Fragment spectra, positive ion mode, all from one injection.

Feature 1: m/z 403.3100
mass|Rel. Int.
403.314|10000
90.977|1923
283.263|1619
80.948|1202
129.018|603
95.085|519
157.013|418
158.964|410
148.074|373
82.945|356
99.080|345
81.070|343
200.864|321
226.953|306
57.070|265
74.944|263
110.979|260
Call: By mass alone: 95.085 C7H11+, 81.070 C6H9+, 57.070 C4H9+. No confident formula. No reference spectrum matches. RT = 5.3 min

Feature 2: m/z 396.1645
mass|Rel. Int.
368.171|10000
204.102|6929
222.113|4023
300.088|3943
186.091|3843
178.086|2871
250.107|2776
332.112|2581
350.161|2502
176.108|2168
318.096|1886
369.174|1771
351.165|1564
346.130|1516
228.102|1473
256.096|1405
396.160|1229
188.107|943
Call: Likely formula C19H25NO8 ([M+H]+, ion C19H26NO8+). (p = 0.88). RT = 2.3 min.
Annotated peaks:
- 368.171 C18H26NO7+
- 350.161 C18H24NO6+
- 346.130 C18H20NO6+
- 332.112 C17H18NO6+
- 318.096 C16H16NO6+
- 300.088 C16H14NO5+
- 256.096 C12H16O6+•
- 250.107 C13H16NO4+
- 228.102 C14H14NO2+
- 222.113 C12H16NO3+
- 204.102 C12H14NO2+
- 188.107 C12H14NO+
- 186.091 C12H12NO+
- 178.086 C10H12NO2+
- 176.108 C11H14NO+

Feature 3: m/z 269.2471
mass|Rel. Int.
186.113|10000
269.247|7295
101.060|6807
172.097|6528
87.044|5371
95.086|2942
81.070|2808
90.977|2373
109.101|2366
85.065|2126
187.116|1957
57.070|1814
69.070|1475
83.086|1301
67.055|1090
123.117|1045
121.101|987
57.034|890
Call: Best ion formula, uncertain: C17H33O2+. (p = 0.69). RT = 4.6 min.
Annotated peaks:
- 269.247 C17H33O2+ precursor
- 123.117 C9H15+
- 121.101 C9H13+
- 109.101 C8H13+
- 101.060 C5H9O2+
- 95.086 C7H11+
- 87.044 C4H7O2+
- 85.065 C5H9O+
- 83.086 C6H11+
- 81.070 C6H9+
- 69.070 C5H9+
- 67.055 C5H7+
- 57.070 C4H9+
- 57.034 C3H5O+

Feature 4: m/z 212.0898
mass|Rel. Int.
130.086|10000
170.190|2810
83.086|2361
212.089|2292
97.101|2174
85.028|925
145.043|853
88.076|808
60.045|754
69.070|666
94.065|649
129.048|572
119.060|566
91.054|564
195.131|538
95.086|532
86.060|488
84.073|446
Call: Likely formula C8H15NO4 ([M+Na]+, ion C8H15NNaO4+). This ion alone may not settle the call. (p = 0.76). RT = 7.6 min.
Annotated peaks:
- 212.089 C8H15NNaO4+ precursor
- 130.086 C6H12NO2+
- 97.101 C7H13+
- 95.086 C7H11+
- 94.065 C6H8N+
- 91.054 C7H7+
- 88.076 C4H10NO+
- 86.060 C4H8NO+
- 85.028 C4H5O2+
- 83.086 C6H11+
- 69.070 C5H9+
- 60.045 C2H6NO+

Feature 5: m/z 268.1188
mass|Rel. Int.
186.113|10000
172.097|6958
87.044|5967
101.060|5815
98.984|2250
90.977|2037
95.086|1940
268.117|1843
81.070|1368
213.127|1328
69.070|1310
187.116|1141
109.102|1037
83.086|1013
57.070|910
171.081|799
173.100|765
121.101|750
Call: By mass alone: 121.101 C9H13+, 109.102 C8H13+, 95.086 C7H11+, 87.044 C4H7O2+, 83.086 C6H11+, 81.070 C6H9+, 69.070 C5H9+, 57.070 C4H9+. Ranked ion formulas (unconfirmed): C13H18NO5+ (75% of fragment height). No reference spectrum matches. RT = 4.5 min

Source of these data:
Species: Homo sapiens
Mass spectrometer: Q Exactive
Study design: Untargeted metabolomics of samples from infants, covering stool, oral, arm skin swabs and colostrum collected over the first days to two weeks of life. The design allows comparison of body sites and of collection days, with solvent blanks and standard mixes as controls.
Run type: standard
Extract: ethanol-water (9:1)
Method: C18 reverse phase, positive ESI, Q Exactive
Keywords: SEED, untargeted metabolomics, fecal
Accession: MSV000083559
